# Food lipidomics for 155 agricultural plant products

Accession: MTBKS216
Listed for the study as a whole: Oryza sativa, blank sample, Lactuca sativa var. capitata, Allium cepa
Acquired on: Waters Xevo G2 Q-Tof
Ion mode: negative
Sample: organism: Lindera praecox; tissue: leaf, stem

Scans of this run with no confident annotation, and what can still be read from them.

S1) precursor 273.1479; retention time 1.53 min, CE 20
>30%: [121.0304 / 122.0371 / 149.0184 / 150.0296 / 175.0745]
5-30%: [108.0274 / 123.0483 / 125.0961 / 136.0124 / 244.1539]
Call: Best ion formula, uncertain: C17H21O3-. This scan alone may not settle the call. Some main peaks are unassigned, so the spectrum may be mixed.

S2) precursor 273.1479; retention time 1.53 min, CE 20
>30%: [121.0277 [C7H5O2-] / 149.0243 [C8H5O3-] / 150.0277 / 150.0371]
5-30%: [122.0362 / 123.0440 [C7H7O2-] / 157.0652 [C11H9O-] / 161.0894 / 162.0355 / 246.1628]
Call: Best ion formula, uncertain: C17H21O3-.
Chance of each structure for C17H22O3 [M-H]-: CC(C)=CCCC(C)=CCc1c(O)ccc(C=O)c1O 0.10; other 0.90

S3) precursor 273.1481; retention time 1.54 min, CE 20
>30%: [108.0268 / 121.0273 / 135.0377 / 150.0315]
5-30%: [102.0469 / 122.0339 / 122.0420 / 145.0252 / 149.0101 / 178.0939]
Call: Best ion formula, uncertain: C17H21O3-. This scan alone may not settle the call. Some main peaks are unassigned, so the spectrum may be mixed.

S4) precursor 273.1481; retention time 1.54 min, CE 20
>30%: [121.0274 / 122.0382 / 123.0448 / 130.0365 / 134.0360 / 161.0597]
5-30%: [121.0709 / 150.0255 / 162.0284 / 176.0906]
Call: Best ion formula, uncertain: C17H21O3-. Some main peaks are unassigned, so the spectrum may be mixed.

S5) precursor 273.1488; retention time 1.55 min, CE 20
>30%: [121.0283 [C7H5O2-] / 122.0373 / 123.0482 / 135.0436 [C8H7O2-] / 150.0336 / 161.0590 [C10H9O2-]]
5-30%: [123.0387 / 134.0381 / 176.0814 / 204.0807]
Call: Likely formula C17H22O3 ([M-H]-, ion C17H21O3-).
Chance of each structure for C17H22O3 [M-H]-: CC(C)=CCCC(C)=CCc1c(O)ccc(C=O)c1O 0.22; 5-(3,7-dimethylocta-2,6-dienyl)-2,4-dihydroxybenzaldehyde, CC(C)=CCCC(C)=CCc1cc(C=O)c(O)cc1O 0.04; 4-(3,7-dimethylocta-2,6-dienyl)-3,5-dihydroxybenzaldehyde, CC(C)=CCCC(C)=CCc1c(O)cc(C=O)cc1O 0.03; other 0.71

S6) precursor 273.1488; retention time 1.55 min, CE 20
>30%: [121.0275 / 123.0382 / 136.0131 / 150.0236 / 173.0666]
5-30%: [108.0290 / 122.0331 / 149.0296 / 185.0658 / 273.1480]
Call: Best ion formula, uncertain: C17H21O3-. This scan alone may not settle the call. Some main peaks are unassigned, so the spectrum may be mixed.

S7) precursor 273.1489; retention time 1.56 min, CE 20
>30%: [121.0290 [C7H5O2-] / 122.0373 / 123.0417 / 150.0306 / 159.1100 / 176.0831 / 185.0590 [C12H9O2- (C5H12O lost)]]
5-30%: [135.0448 [C8H7O2-] / 149.0251 [C8H5O3-] / 161.0514]
Call: Likely formula C17H22O3 ([M-H]-, ion C17H21O3-).
Chance of each structure for C17H22O3 [M-H]-: CC(C)=CCCC(C)=CCc1c(O)ccc(C=O)c1O 0.22; 5-(3,7-dimethylocta-2,6-dienyl)-2,4-dihydroxybenzaldehyde, CC(C)=CCCC(C)=CCc1cc(C=O)c(O)cc1O 0.07; 6-[(2E)-3,7-dimethylocta-2,6-dienyl]-1,3-benzodioxol-5-ol, CC(C)=CCCC(C)=CCc1cc2c(cc1O)OCO2 0.04; other 0.67

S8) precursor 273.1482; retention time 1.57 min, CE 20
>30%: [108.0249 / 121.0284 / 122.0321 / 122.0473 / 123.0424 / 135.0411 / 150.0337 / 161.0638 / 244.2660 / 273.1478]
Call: Best ion formula, uncertain: C17H21O3-. This scan alone may not settle the call. Some main peaks are unassigned, so the spectrum may be mixed.
